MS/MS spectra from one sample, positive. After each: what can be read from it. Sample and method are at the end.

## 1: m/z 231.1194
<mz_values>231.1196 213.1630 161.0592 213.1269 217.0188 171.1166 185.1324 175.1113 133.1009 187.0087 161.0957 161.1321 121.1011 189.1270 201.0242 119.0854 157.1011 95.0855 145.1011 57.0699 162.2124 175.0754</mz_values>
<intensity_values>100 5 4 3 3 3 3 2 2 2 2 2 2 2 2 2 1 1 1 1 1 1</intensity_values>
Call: Fragments with one fitting formula: 171.1166 C13H15+, 157.1011 C12H13+, 145.1011 C11H13+, 133.1009 C10H13+, 121.1011 C9H13+, 119.0854 C9H11+, 95.0855 C7H11+, 57.0699 C4H9+. RT = 1139 s

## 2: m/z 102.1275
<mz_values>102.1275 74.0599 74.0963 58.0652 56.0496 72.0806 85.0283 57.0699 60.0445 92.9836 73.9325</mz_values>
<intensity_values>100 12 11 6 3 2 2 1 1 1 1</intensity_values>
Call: The ion is C6H16N+. Class: Organonitrogen compounds. Estimated probability 1.00. RT = 1140 s.
Annotated peaks: 57.0699: C4H9+ loss of C2H7N; 58.0652: C3H8N+ loss of C3H8; 72.0806: C4H10N+ loss of C2H6; 74.0963: C4H12N+ loss of C2H4; 102.1275: C6H16N+ (precursor)

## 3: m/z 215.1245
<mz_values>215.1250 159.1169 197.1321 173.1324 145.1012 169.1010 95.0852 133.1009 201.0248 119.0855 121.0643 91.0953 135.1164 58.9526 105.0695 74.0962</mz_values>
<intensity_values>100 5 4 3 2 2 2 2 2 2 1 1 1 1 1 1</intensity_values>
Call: Not annotated. RT = 1142 s

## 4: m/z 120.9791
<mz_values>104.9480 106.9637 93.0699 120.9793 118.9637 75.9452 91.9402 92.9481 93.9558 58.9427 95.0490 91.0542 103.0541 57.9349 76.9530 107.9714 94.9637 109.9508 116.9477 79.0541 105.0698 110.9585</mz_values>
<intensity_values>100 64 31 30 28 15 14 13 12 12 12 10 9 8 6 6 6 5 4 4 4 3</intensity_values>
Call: Reads as inorganic or metal-containing ion. Estimated probability 0.80. RT = 1144 s

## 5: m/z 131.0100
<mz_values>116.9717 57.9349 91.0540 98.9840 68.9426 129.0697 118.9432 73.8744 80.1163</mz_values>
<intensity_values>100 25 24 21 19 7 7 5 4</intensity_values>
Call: Reads as inorganic or metal-containing ion. Estimated probability 0.80. RT = 1149 s

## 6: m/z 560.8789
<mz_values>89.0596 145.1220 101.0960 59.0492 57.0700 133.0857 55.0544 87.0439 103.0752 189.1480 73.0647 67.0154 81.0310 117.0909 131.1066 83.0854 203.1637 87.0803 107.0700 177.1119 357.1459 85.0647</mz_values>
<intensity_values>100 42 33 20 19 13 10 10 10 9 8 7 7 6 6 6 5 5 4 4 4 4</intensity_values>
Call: Fragments with one fitting formula: 131.1066 C7H15O2+, 117.0909 C6H13O2+, 89.0596 C4H9O2+, 87.0439 C4H7O2+, 83.0854 C6H11+, 59.0492 C3H7O+, 57.0700 C4H9+, 55.0544 C4H7+. Often a marker: 89.0596 (polyethylene glycol unit); isomers are possible. RT = 1149 s

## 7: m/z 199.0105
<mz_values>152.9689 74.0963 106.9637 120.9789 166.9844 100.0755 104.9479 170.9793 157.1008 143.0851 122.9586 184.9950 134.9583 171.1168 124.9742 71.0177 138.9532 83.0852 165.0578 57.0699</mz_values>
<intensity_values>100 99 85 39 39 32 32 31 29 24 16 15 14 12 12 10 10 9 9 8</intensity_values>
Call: Likely nickel adduct ion: NiC4H13O5+. Estimated probability 0.73. RT = 1150 s

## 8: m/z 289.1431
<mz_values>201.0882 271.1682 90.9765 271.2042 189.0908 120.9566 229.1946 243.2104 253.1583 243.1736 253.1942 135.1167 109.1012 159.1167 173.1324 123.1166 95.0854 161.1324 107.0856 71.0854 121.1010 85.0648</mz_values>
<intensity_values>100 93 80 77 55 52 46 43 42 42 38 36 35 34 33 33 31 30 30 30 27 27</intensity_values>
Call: Best ion formula, uncertain: C15H22NaO4+. Estimated probability 0.73. RT = 1150 s.
Annotated peaks: 71.0854: C5H11+; 85.0648: C5H9O+; 95.0854: C7H11+; 107.0856: C8H11+; 109.1012: C8H13+; 121.1010: C9H13+; 123.1166: C9H15+; 135.1167: C10H15+; 159.1167: C12H15+; 161.1324: C12H17+; 173.1324: C13H17+; 189.0908: C12H13O2+; 201.0882: C11H14NaO2+ loss of C4H8O2

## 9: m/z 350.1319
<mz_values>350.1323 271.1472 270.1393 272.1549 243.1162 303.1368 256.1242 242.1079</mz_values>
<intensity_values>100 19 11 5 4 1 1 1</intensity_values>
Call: Ion C17H21FN3O2S+, likely [M+H]+ of C17H20FN3O2S; structure open. Estimated probability 0.74. RT = 1150 s.
Annotated peaks: 256.1242: C15H15FN3+ loss of C2H6O2S; 270.1393: C16H17FN3+ loss of CH4O2S; 271.1472: C16H18FN3+•; 272.1549: C16H19FN3+ loss of CH2O2S; 350.1323: C17H21FN3O2S+ (precursor)
Ranked candidates for C17H20FN3O2S [M+H]+: C=Cc1c(-c2ccc(F)cc2)nc(N(C)S(C)(=O)=O)nc1C(C)C, p=27%; none of these, p=73%

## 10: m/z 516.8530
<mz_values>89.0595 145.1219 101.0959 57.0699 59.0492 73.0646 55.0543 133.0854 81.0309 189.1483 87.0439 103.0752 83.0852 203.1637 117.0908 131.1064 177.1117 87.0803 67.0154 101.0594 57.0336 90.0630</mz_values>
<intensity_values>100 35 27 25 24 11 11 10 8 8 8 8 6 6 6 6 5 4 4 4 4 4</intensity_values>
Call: Fragments with one fitting formula: 89.0595 C4H9O2+, 87.0439 C4H7O2+, 83.0852 C6H11+, 59.0492 C3H7O+, 57.0699 C4H9+, 55.0543 C4H7+. Often a marker: 89.0595 (polyethylene glycol unit); isomers are possible. RT = 1153 s

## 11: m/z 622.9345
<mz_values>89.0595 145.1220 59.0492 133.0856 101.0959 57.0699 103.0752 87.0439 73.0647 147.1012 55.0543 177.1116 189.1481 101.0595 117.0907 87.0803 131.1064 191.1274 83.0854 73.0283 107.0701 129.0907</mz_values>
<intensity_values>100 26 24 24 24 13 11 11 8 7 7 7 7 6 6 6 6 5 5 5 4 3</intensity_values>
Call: Fragments with one fitting formula: 89.0595 C4H9O2+, 87.0439 C4H7O2+, 59.0492 C3H7O+, 57.0699 C4H9+, 55.0543 C4H7+. Often a marker: 89.0595 (polyethylene glycol unit); isomers are possible. RT = 1154 s

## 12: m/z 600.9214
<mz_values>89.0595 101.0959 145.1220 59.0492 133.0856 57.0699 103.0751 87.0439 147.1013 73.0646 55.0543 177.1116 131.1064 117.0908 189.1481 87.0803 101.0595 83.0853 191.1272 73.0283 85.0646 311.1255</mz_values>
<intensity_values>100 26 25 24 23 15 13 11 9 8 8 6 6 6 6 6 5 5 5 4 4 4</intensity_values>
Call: Fragments with one fitting formula: 89.0595 C4H9O2+, 87.0439 C4H7O2+, 83.0853 C6H11+, 59.0492 C3H7O+, 57.0699 C4H9+, 55.0543 C4H7+. Often a marker: 89.0595 (polyethylene glycol unit); isomers are possible. RT = 1157 s

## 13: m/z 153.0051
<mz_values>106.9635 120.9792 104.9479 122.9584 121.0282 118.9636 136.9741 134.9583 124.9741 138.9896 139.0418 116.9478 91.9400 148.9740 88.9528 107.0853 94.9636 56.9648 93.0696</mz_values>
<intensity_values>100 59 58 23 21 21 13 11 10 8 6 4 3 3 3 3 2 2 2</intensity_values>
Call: Reads as inorganic or metal-containing ion. Estimated probability 0.80. RT = 1157 s

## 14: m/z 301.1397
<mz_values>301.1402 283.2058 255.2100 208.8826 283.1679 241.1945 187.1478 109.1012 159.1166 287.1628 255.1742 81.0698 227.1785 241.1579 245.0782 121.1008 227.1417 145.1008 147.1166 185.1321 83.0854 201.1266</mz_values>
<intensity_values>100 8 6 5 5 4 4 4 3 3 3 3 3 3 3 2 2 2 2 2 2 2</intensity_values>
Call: Best ion formula, uncertain: C16H22NaO4+. This scan alone may not settle the call. Estimated probability 0.76. RT = 1158 s.
Annotated peaks: 81.0698: C6H9+; 83.0854: C6H11+; 109.1012: C8H13+; 121.1008: C9H13+; 145.1008: C11H13+; 147.1166: C11H15+; 159.1166: C12H15+; 185.1321: C14H17+; 187.1478: C14H19+; 201.1266: C14H17O+; 227.1417: C16H19O+ loss of H3NaO3; 245.0782: C12H14NaO4+ loss of C4H8; 301.1402: C16H22NaO4+ (precursor)

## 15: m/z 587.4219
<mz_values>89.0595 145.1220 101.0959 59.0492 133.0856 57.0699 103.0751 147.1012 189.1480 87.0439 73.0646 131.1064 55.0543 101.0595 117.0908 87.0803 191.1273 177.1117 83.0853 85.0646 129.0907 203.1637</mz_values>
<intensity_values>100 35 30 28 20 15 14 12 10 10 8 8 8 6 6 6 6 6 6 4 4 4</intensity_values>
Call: Fragments with one fitting formula: 89.0595 C4H9O2+, 87.0439 C4H7O2+, 83.0853 C6H11+, 59.0492 C3H7O+, 57.0699 C4H9+, 55.0543 C4H7+. Often a marker: 89.0595 (polyethylene glycol unit); isomers are possible. RT = 1159 s

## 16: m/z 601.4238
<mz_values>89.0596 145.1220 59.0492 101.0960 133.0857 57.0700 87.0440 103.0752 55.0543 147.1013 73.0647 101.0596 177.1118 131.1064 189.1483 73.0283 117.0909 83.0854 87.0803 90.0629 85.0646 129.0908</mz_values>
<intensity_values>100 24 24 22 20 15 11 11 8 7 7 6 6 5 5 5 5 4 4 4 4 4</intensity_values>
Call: Fragments with one fitting formula: 89.0596 C4H9O2+, 87.0440 C4H7O2+, 59.0492 C3H7O+, 57.0700 C4H9+, 55.0543 C4H7+. Often a marker: 89.0596 (polyethylene glycol unit); isomers are possible. RT = 1160 s

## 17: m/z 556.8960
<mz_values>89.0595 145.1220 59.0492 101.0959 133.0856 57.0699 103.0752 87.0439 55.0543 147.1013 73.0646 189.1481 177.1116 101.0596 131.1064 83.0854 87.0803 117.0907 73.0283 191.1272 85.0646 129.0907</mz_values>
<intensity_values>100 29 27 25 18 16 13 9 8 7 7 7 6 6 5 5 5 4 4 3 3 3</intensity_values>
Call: Fragments with one fitting formula: 89.0595 C4H9O2+, 87.0439 C4H7O2+, 83.0854 C6H11+, 59.0492 C3H7O+, 57.0699 C4H9+, 55.0543 C4H7+. Often a marker: 89.0595 (polyethylene glycol unit); isomers are possible. RT = 1162 s

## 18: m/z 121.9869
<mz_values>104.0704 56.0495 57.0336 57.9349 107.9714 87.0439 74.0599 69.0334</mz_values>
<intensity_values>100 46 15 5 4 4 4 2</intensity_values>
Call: Reads as inorganic or metal-containing ion. This scan alone may not settle the call. Estimated probability 0.75. RT = 1164 s

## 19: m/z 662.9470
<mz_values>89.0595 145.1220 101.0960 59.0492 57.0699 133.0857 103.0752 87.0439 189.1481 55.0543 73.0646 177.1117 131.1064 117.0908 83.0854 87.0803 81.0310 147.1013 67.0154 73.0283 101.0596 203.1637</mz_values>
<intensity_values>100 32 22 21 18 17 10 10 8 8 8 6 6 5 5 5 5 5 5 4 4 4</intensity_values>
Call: Fragments with one fitting formula: 89.0595 C4H9O2+, 87.0439 C4H7O2+, 83.0854 C6H11+, 59.0492 C3H7O+, 57.0699 C4H9+, 55.0543 C4H7+. Often a marker: 89.0595 (polyethylene glycol unit); isomers are possible. RT = 1167 s

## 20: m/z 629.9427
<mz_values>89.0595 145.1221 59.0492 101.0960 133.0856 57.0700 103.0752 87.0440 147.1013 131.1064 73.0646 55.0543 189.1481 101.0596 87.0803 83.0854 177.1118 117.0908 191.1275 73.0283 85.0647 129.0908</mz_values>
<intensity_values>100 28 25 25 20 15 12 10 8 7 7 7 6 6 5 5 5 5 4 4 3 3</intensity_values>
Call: Fragments with one fitting formula: 89.0595 C4H9O2+, 87.0440 C4H7O2+, 83.0854 C6H11+, 59.0492 C3H7O+, 57.0700 C4H9+, 55.0543 C4H7+. Often a marker: 89.0595 (polyethylene glycol unit); isomers are possible. RT = 1169 s

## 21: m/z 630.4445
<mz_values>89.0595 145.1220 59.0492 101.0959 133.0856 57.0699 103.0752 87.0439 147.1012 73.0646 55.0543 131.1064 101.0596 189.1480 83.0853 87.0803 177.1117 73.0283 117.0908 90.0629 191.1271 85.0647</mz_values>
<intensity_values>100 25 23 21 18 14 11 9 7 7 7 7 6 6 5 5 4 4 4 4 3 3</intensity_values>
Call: Best ion formula, uncertain: C36H60N3O6+. The call may need more than this one scan. Estimated probability 0.50. RT = 1169 s.
Annotated peaks: 55.0543: C4H7+; 57.0699: C4H9+; 59.0492: C3H7O+; 73.0283: C3H5O2+; 73.0646: C4H9O+; 83.0853: C6H11+; 87.0439: C4H7O2+; 87.0803: C5H11O+; 101.0596: C5H9O2+; 101.0959: C6H13O+; 103.0752: C5H11O2+; 117.0908: C6H13O2+; 131.1064: C7H15O2+; 145.1220: C8H17O2+; 147.1012: C7H15O3+; 189.1480: C10H21O3+

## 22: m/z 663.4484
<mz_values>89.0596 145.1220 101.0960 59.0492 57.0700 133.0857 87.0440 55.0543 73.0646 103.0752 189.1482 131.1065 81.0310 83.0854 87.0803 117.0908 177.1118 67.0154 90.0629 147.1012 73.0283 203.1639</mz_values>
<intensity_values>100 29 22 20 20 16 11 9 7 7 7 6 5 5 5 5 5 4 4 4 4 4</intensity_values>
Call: Fragments with one fitting formula: 89.0596 C4H9O2+, 87.0440 C4H7O2+, 59.0492 C3H7O+, 57.0700 C4H9+, 55.0543 C4H7+. Often a marker: 89.0596 (polyethylene glycol unit); isomers are possible. Formula candidates: C38H63O9+ 0.12. RT = 1169 s

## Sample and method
MS platform: Q Exactive HF
Method: LC-HRMS Q Exactive HF, positive mode
Extract: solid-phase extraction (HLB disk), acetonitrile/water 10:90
Material: river surface water
Setting: river, Luxembourg monitoring
Dataset: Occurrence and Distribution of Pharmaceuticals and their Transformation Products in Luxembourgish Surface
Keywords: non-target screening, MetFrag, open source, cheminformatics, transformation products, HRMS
